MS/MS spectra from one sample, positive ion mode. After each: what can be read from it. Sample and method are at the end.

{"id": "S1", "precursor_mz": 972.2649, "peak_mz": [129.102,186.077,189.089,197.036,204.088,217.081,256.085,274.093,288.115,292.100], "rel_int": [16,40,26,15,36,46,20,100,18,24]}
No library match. No formula scored well. By mass alone: 129.102 C6H13N2O+. Observed at 4.0 min.

{"id": "S2", "precursor_mz": 551.2472, "peak_mz": [109.101,133.101,135.116,147.116,149.131,173.131,215.180,233.190,234.191,325.236], "rel_int": [15,18,31,19,22,20,55,100,16,16], "annotation": ["C8H13+","C10H13+","C10H15+","C11H15+","C11H17+","C13H17+","C16H23+","C16H25O+","","C19H33O4+"]}
A weak lead: SQMG 16:3, C25H42O11S, [M+H]+. Observed at 5.4 min.

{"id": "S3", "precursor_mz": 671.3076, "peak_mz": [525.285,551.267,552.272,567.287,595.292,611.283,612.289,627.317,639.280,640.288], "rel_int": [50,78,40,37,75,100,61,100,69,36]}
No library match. No formula scored well. Mass differences fit CH4O to 639.280, CO2 to 627.317. Observed at 13.2 min.

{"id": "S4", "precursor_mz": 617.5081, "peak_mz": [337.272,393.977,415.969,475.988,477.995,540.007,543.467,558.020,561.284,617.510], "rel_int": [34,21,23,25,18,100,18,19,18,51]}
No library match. No formula scored well. Observed at 14.2 min.

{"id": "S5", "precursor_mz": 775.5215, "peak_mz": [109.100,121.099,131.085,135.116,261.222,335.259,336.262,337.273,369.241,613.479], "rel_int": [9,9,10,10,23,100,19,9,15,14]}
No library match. No formula scored well. By mass alone: 135.116 C10H15+, 131.085 C10H11+, 109.100 C8H13+. Observed at 14.4 min.

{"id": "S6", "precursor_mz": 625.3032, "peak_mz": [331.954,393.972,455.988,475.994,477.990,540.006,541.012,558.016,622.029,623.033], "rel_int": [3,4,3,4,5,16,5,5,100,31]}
Ion formula probably C29H45N4O11+. A better scan would help confirm this. Some main peaks are unassigned, so the spectrum may be mixed. Observed at 14.9 min.

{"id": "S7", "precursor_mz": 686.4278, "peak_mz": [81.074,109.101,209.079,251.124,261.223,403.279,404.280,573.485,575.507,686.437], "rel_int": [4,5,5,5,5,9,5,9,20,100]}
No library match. No formula scored well. By mass alone: 109.101 C8H13+. Observed at 15.1 min.

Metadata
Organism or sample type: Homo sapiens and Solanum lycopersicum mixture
MS platform: maXis
Run details: material: mixture of human serum (NIST SRM 1950), human fecal extracts and tomato seedling extract; extract: 70/30 methanol/water, SPE Oasis HLB; serum percent: 50
Project: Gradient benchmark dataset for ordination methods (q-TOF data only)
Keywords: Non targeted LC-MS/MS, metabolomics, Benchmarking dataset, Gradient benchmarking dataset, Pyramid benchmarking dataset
